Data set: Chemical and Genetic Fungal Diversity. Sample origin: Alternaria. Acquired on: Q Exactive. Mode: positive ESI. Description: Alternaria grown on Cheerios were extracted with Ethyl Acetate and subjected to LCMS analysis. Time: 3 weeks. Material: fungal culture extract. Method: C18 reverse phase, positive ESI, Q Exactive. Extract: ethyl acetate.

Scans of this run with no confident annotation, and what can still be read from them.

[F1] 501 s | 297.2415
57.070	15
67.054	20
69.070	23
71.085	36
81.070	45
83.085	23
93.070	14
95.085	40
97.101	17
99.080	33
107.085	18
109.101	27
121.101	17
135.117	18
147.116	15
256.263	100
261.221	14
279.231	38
Ion formula C18H33O3+; adduct and structure open. Estimated probability 1.00.
Peak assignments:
  57.070 C4H9+
  67.054 C5H7+
  69.070 C5H9+
  71.085 C5H11+
  81.070 C6H9+
  83.085 C6H11+
  93.070 C7H9+
  95.085 C7H11+
  97.101 C7H13+
  99.080 C6H11O+
  107.085 C8H11+
  109.101 C8H13+
  135.117 C10H15+
  147.116 C11H15+
  261.221 C18H29O+ (2 H2O lost)
  279.231 C18H31O2+ (H2O lost)

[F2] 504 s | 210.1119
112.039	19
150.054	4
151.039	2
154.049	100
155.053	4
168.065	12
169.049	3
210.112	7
C11H16NO3+; most likely C11H15NO3 as [M+H]+. No structure assigned. Estimated probability 0.88.
Peak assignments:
  112.039 C5H6NO2+ (C6H10O lost)
  150.054 C8H8NO2+ (C3H8O lost)
  154.049 C7H8NO3+ (C4H8 lost)
  168.065 C8H10NO3+ (C3H6 lost)
  210.112 C11H16NO3+ precursor

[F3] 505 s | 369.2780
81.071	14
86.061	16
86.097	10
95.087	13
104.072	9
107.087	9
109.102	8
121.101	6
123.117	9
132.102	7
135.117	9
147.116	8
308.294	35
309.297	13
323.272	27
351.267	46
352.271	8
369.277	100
Precursor loses H2O to 351.267, CH2O2 to 323.272. Small ions: 147.116 C11H15+, 135.117 C10H15+, 132.102 C6H14NO2+, 123.117 C9H15+.

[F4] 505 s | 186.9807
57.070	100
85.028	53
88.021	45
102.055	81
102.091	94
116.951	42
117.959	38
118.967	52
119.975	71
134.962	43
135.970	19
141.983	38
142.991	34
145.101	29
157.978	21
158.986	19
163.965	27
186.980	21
Precursor loses CO to 158.986, CO2 to 142.991.

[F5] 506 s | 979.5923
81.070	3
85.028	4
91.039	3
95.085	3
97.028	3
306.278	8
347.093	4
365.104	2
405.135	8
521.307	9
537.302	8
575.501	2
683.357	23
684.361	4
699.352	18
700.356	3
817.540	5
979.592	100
Precursor loses C6H10O5 to 817.540. Small ions: 97.028 C5H5O2+, 95.085 C7H11+, 91.039 C3H7O3+, 85.028 C4H5O2+, 81.070 C6H9+.

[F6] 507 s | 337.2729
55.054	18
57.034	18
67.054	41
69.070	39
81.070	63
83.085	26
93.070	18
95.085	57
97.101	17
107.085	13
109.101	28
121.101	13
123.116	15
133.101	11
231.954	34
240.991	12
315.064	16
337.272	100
Tentatively the lipid MG 18:2 (C21H38O4, [M+H-H2O]+). Estimated probability 0.68.
Peak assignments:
  55.054 C4H7+
  57.034 C3H5O+
  67.054 C5H7+
  69.070 C5H9+
  81.070 C6H9+
  83.085 C6H11+
  93.070 C7H9+
  95.085 C7H11+
  97.101 C7H13+
  107.085 C8H11+
  109.101 C8H13+
  123.116 C9H15+
  133.101 C10H13+
  337.272 C21H37O3+ precursor

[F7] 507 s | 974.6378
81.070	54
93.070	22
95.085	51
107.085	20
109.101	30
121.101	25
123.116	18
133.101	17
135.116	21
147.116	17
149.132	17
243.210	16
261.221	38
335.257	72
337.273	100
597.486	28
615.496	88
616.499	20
Small ions: 149.132 C11H17+, 147.116 C11H15+, 135.116 C10H15+, 133.101 C10H13+, 123.116 C9H15+, 109.101 C8H13+, 107.085 C8H11+, 95.085 C7H11+, 93.070 C7H9+, 81.070 C6H9+.

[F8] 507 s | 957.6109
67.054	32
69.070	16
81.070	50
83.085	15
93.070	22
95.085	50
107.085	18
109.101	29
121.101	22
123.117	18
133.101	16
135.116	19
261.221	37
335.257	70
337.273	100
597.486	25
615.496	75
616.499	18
Small ions: 135.116 C10H15+, 133.101 C10H13+, 123.117 C9H15+, 109.101 C8H13+, 107.085 C8H11+, 95.085 C7H11+, 93.070 C7H9+, 83.085 C6H11+, 81.070 C6H9+, 69.070 C5H9+, 67.054 C5H7+.

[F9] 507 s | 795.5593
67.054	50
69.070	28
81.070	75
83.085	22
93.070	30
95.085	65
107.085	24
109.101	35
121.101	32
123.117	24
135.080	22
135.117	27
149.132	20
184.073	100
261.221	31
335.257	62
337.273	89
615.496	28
Precursor loses C6H12O6 to 615.496. Small ions: 149.132 C11H17+, 135.117 C10H15+, 135.080 C9H11O+, 123.117 C9H15+, 109.101 C8H13+, 107.085 C8H11+, 95.085 C7H11+, 93.070 C7H9+, 83.085 C6H11+, 81.070 C6H9+, 69.070 C5H9+, 67.054 C5H7+.

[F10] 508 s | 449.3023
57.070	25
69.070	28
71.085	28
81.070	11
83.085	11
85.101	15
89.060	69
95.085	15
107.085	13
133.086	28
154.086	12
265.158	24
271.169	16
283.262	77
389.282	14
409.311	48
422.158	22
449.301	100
C28H42NaO3+; most likely C28H42O3 as [M+Na]+. No structure assigned. This ion alone may not settle the call. Estimated probability 0.75.
Peak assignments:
  57.070 C4H9+
  69.070 C5H9+
  71.085 C5H11+
  81.070 C6H9+
  83.085 C6H11+
  85.101 C6H13+
  95.085 C7H11+
  107.085 C8H11+
  265.158 C19H21O+
  271.169 C18H23O2+
  283.262 C18H35O2+
  389.282 C28H37O+ (H5NaO2 lost)
  449.301 C28H42NaO3+ precursor

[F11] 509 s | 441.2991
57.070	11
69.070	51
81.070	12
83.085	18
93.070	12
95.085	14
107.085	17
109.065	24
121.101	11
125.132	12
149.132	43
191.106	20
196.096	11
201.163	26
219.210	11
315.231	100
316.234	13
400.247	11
C28H41O4+; most likely C28H40O4 as [M+H]+. No structure assigned. Estimated probability 0.86.
Peak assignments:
  57.070 C4H9+
  69.070 C5H9+
  81.070 C6H9+
  83.085 C6H11+
  93.070 C7H9+
  95.085 C7H11+
  107.085 C8H11+
  109.065 C7H9O+
  125.132 C9H17+
  149.132 C11H17+
  191.106 C12H15O2+
  201.163 C15H21+
  219.210 C16H27+
  315.231 C21H31O2+
Chance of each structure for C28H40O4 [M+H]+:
  Jiangxienone, CC(C)C(C)C=CC(C)C1CCC2C(=CC(=O)OC3(C)CCC=CC3=O)C(=O)CCC21C (0.17)
  other (0.83)

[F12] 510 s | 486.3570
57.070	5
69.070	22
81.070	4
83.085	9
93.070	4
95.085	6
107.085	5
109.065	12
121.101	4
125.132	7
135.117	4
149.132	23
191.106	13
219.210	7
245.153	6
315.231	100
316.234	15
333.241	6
Tentative composition C30H48NO4+. This ion alone may not settle the call. Estimated probability 0.72.
Peak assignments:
  57.070 C4H9+
  69.070 C5H9+
  83.085 C6H11+
  95.085 C7H11+
  107.085 C8H11+
  109.065 C7H9O+
  125.132 C9H17+
  149.132 C11H17+
  191.106 C12H15O2+
  219.210 C16H27+
  245.153 C16H21O2+
  315.231 C21H31O2+
  333.241 C21H33O3+

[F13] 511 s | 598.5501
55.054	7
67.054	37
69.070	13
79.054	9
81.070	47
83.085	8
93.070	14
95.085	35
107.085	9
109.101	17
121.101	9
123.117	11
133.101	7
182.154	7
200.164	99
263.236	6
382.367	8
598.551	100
Small ions: 133.101 C10H13+, 123.117 C9H15+, 109.101 C8H13+, 107.085 C8H11+, 95.085 C7H11+, 93.070 C7H9+, 83.085 C6H11+, 81.070 C6H9+, 79.054 C6H7+, 69.070 C5H9+, 67.054 C5H7+, 55.054 C4H7+. Formula candidates: C35H72N3O4+ (100% of fragment height).

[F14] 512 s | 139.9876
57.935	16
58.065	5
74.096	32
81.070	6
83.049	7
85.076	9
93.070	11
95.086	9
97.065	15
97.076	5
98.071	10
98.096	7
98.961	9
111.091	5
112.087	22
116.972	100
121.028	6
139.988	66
Not annotated.

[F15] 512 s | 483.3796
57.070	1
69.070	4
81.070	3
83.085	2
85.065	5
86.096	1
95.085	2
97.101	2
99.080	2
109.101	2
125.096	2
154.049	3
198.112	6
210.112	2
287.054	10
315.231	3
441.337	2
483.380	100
Small ions: 154.049 C7H8NO3+, 125.096 C8H13O+, 109.101 C8H13+, 99.080 C6H11O+, 97.101 C7H13+, 95.085 C7H11+, 86.096 C5H12N+, 85.065 C5H9O+, 83.085 C6H11+, 81.070 C6H9+, 69.070 C5H9+, 57.070 C4H9+.

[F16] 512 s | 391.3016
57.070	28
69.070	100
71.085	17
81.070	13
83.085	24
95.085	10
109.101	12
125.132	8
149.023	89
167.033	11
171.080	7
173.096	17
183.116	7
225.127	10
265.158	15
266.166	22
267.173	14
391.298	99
Small ions: 125.132 C9H17+, 109.101 C8H13+, 95.085 C7H11+, 83.085 C6H11+, 81.070 C6H9+, 71.085 C5H11+, 69.070 C5H9+, 57.070 C4H9+.

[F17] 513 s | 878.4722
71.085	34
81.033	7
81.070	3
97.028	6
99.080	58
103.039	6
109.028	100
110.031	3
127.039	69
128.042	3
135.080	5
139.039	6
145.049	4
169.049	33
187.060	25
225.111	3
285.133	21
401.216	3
C42H72NO18+; most likely C42H68O18 as [M+NH4]+. No structure assigned. Estimated probability 0.82.
Peak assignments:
  71.085 C5H11+
  81.033 C5H5O+
  97.028 C5H5O2+
  99.080 C6H11O+
  103.039 C4H7O3+
  109.028 C6H5O2+
  127.039 C6H7O3+
  135.080 C9H11O+
  139.039 C7H7O3+
  169.049 C8H9O4+
  187.060 C8H11O5+
  285.133 C14H21O6+

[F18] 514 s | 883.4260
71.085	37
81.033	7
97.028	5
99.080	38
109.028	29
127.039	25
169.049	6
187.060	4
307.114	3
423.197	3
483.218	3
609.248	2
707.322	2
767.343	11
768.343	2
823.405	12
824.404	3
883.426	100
C42H68NaO18+; most likely C42H68O18 as [M+Na]+. No structure assigned. Estimated probability 0.79.
Peak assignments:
  71.085 C5H11+
  81.033 C5H5O+
  97.028 C5H5O2+
  99.080 C6H11O+
  109.028 C6H5O2+
  127.039 C6H7O3+
  169.049 C8H9O4+
  187.060 C8H11O5+
  307.114 C14H20NaO6+
  423.197 C20H32NaO8+
  483.218 C22H36NaO10+
  707.322 C34H52NaO14+
  767.343 C36H56NaO16+
  823.405 C40H64NaO16+ (C2H4O2 lost)
  883.426 C42H68NaO18+ precursor

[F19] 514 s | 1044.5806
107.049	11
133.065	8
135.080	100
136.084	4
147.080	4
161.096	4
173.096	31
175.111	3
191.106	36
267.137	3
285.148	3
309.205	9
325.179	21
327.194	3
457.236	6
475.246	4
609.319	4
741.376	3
C63H82NO12+; most likely C63H78O12 as [M+NH4]+. No structure assigned. Estimated probability 0.77.
Peak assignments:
  107.049 C7H7O+
  133.065 C9H9O+
  135.080 C9H11O+
  173.096 C12H13O+
  191.106 C12H15O2+
  309.205 C18H29O4+
  325.179 C21H25O3+
  457.236 C30H33O4+

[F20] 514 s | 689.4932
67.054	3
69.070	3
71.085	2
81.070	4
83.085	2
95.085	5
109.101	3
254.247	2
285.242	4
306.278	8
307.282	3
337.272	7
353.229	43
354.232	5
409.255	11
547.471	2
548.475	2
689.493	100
Tentative composition C39H70NaO8+. This ion alone may not settle the call. Estimated probability 0.56.
Peak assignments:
  67.054 C5H7+
  69.070 C5H9+
  81.070 C6H9+
  83.085 C6H11+
  95.085 C7H11+
  109.101 C8H13+
  285.242 C17H33O3+
  337.272 C21H37O3+
  353.229 C18H34NaO5+
  409.255 C21H38NaO6+
  547.471 C35H63O4+
  689.493 C39H70NaO8+ precursor

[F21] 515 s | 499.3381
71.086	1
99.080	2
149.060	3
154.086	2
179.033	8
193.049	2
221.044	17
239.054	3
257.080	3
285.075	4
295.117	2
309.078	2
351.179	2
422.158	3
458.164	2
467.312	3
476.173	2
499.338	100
Tentative composition C29H48NaO5+. This scan alone may not settle the call.

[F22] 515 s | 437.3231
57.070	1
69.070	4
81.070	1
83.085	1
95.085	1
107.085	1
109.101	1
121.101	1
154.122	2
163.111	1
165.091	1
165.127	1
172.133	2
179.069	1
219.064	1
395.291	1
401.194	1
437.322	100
Tentative composition C24H46NaO5+. Estimated probability 0.81.
Peak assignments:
  57.070 C4H9+
  69.070 C5H9+
  81.070 C6H9+
  83.085 C6H11+
  95.085 C7H11+
  107.085 C8H11+
  109.101 C8H13+
  163.111 C11H15O+
  165.091 C10H13O2+
  165.127 C11H17O+
  437.322 C24H46NaO5+ precursor

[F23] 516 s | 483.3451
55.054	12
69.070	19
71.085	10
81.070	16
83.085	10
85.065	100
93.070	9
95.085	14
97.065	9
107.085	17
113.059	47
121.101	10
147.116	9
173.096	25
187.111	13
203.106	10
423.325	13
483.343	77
Tentative composition C29H48NaO4+. This ion alone may not settle the call. Estimated probability 0.55.
Peak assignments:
  55.054 C4H7+
  69.070 C5H9+
  71.085 C5H11+
  81.070 C6H9+
  83.085 C6H11+
  85.065 C5H9O+
  93.070 C7H9+
  95.085 C7H11+
  97.065 C6H9O+
  107.085 C8H11+
  113.059 C6H9O2+
  147.116 C11H15+
  173.096 C12H13O+
  187.111 C13H15O+
  203.106 C13H15O2+
  423.325 C29H43O2+ (H5NaO2 lost)
  483.343 C29H48NaO4+ precursor

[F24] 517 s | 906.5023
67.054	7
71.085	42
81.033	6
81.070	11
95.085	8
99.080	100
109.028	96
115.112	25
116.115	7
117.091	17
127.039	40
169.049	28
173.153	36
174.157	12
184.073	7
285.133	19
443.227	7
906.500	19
Tentative composition C44H76NO18+. Estimated probability 0.69.
Peak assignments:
  67.054 C5H7+
  71.085 C5H11+
  81.033 C5H5O+
  81.070 C6H9+
  95.085 C7H11+
  99.080 C6H11O+
  109.028 C6H5O2+
  115.112 C7H15O+
  117.091 C6H13O2+
  127.039 C6H7O3+
  169.049 C8H9O4+
  173.153 C10H21O2+
  285.133 C14H21O6+
  443.227 C22H35O9+
  906.500 C44H76NO18+ precursor

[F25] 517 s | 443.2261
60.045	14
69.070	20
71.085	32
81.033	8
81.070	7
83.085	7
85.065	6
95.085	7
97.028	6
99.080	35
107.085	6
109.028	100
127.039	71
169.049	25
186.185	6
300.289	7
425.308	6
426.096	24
Tentative composition C22H35O9+. Estimated probability 0.83.
Peak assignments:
  69.070 C5H9+
  71.085 C5H11+
  81.033 C5H5O+
  81.070 C6H9+
  83.085 C6H11+
  85.065 C5H9O+
  95.085 C7H11+
  97.028 C5H5O2+
  99.080 C6H11O+
  107.085 C8H11+
  109.028 C6H5O2+
  127.039 C6H7O3+
  169.049 C8H9O4+
